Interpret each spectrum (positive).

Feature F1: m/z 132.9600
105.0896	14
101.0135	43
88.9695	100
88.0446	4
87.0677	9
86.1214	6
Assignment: Likely inorganic or metal-containing ion. A better scan would help confirm this. Eluted at 561 s.

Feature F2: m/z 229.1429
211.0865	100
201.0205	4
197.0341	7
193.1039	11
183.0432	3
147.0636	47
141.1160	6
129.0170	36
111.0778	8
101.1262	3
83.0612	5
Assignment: Tentative composition C12H21O4+. A better scan would help confirm this. Some main peaks are unassigned, so the spectrum may be mixed. Eluted at 562 s.

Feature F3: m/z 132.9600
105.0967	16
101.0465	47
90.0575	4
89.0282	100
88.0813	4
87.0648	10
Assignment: Likely inorganic or metal-containing ion. A better scan would help confirm this. Eluted at 562 s.

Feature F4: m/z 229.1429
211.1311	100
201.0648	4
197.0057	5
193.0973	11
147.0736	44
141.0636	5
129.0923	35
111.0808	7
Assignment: Tentative composition C12H21O4+. A better scan would help confirm this. Eluted at 563 s.
Peak formulas, by exact mass: 111.0808 = C7H11O+; 129.0923 = C7H13O2+; 211.1311 = C12H19O3+

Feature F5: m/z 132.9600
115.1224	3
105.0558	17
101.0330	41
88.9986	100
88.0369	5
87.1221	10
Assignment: Likely inorganic or metal-containing ion. A better scan would help confirm this. Eluted at 563 s.

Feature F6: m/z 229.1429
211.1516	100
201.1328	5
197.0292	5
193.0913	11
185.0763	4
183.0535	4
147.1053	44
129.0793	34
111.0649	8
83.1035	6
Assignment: Tentative composition C12H21O4+. A better scan would help confirm this. Some main peaks are unassigned, so the spectrum may be mixed. Eluted at 564 s.

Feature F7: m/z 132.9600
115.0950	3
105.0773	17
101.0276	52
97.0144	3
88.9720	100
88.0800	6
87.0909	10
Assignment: Likely inorganic or metal-containing ion. A better scan would help confirm this. Eluted at 564 s.

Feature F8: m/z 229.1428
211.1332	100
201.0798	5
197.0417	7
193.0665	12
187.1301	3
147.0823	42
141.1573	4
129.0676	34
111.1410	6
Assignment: Tentative composition C12H21O4+. A better scan would help confirm this. Eluted at 565 s.
Peak formulas, by exact mass: 211.1332 = C12H19O3+

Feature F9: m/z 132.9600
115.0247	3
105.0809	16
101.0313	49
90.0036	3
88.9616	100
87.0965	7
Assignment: Likely inorganic or metal-containing ion. A better scan would help confirm this. Eluted at 565 s.

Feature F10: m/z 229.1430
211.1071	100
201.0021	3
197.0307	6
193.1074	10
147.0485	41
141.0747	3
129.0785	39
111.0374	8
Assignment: Tentative composition C12H21O4+. A better scan would help confirm this. Some main peaks are unassigned, so the spectrum may be mixed. Eluted at 566 s.

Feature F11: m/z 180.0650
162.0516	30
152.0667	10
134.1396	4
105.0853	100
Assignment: The ion is C9H10NO3+. A better scan would help confirm this. Some main peaks are unassigned, so the spectrum may be mixed. Eluted at 566 s.

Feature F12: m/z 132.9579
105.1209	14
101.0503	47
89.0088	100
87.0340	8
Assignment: Likely inorganic or metal-containing ion. A better scan would help confirm this. Eluted at 567 s.

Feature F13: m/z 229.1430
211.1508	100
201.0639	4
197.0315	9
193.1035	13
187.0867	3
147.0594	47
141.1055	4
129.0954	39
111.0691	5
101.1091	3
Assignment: Tentative composition C12H21O4+. A better scan would help confirm this. Some main peaks are unassigned, so the spectrum may be mixed. Eluted at 567 s.

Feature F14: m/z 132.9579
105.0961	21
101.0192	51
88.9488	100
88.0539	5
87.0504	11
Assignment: Likely inorganic or metal-containing ion. A better scan would help confirm this. Eluted at 568 s.

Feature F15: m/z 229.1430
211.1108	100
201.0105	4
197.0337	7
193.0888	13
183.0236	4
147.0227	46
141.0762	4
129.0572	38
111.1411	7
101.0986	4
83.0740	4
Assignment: Tentative composition C12H21O4+. A better scan would help confirm this. Some main peaks are unassigned, so the spectrum may be mixed. Eluted at 568 s.

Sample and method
Source: Homo sapiens
Acquired on: LTQ Orbitrap Velos (Thermo Scientific)
Run details: material: maternal plasma
Study: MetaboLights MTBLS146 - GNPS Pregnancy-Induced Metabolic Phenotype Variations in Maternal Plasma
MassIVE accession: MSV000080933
